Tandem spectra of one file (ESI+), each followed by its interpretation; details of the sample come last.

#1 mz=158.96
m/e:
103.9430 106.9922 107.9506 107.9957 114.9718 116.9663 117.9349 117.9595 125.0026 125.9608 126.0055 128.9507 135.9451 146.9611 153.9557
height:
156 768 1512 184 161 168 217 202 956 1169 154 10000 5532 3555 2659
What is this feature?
Likely inorganic or metal-containing ion. (p = 0.80). tR 140 s.

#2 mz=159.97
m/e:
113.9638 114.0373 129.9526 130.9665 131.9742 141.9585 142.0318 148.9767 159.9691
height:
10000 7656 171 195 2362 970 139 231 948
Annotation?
Likely inorganic or metal-containing ion. This scan alone may not settle the call. (p = 0.74). tR 140 s.

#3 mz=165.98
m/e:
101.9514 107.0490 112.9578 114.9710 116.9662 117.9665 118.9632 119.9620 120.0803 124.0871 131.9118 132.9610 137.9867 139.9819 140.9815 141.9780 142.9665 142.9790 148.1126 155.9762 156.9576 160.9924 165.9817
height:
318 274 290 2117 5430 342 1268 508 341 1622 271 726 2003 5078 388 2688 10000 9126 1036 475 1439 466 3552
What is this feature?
Likely inorganic or metal-containing ion. (p = 0.80). tR 144 s.

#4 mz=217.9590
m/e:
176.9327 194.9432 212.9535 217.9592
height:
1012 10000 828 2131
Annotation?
Likely inorganic or metal-containing ion. (p = 0.80). tR 146 s.

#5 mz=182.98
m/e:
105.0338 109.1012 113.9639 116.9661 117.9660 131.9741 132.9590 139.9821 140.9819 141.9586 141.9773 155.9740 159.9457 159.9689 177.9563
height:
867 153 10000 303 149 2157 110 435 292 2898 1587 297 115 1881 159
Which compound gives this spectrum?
Likely inorganic or metal-containing ion. This scan alone may not settle the call. (p = 0.77). tR 147 s.

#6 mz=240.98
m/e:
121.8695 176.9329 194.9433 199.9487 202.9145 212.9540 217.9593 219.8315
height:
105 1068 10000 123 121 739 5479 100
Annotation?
Likely inorganic or metal-containing ion. (p = 0.80). tR 148 s.

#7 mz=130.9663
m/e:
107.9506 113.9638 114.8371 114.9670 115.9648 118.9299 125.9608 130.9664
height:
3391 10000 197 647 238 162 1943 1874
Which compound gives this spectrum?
Likely inorganic or metal-containing ion. (p = 0.80). tR 150 s.

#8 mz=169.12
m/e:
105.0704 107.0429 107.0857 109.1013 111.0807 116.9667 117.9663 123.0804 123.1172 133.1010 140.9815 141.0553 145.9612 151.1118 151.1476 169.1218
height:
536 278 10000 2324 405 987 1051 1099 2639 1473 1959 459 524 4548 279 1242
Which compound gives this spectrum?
Formula: undetermined. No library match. tR 152 s.

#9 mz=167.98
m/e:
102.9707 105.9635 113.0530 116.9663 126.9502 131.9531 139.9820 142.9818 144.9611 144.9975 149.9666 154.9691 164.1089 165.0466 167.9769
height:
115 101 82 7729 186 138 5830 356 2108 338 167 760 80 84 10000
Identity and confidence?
Likely inorganic or metal-containing ion. (p = 0.80). tR 152 s.

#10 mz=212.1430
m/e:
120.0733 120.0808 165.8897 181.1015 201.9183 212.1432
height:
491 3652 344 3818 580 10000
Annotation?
Formula: undetermined. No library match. tR 153 s.

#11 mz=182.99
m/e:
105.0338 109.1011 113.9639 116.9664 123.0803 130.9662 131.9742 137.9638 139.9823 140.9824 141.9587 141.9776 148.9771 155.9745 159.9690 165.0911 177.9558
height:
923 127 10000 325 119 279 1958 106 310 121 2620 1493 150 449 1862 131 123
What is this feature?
Likely inorganic or metal-containing ion. (p = 0.80). tR 153 s.

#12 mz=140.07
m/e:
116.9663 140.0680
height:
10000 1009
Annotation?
Likely inorganic or metal-containing ion. This scan alone may not settle the call. (p = 0.72). tR 155 s.

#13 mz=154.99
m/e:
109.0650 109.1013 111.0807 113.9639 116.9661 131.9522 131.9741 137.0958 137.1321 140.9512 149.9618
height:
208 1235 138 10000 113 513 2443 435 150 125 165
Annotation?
Likely inorganic or metal-containing ion. (p = 0.80). tR 158 s.

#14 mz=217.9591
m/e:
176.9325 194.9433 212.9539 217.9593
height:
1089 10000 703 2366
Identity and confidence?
Likely inorganic or metal-containing ion. (p = 0.80). tR 170 s.

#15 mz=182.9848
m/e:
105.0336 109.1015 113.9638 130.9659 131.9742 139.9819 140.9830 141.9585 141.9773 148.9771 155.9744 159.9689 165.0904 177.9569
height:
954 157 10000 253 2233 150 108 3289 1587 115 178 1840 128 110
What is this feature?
Likely inorganic or metal-containing ion. (p = 0.80). tR 172 s.

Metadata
Instrument: qExactive
Sample: method: C18 reversed phase, positive mode, QExactive, data-dependent MS/MS; run type: blank
Dataset: Fermentation Festival Samples GNPS
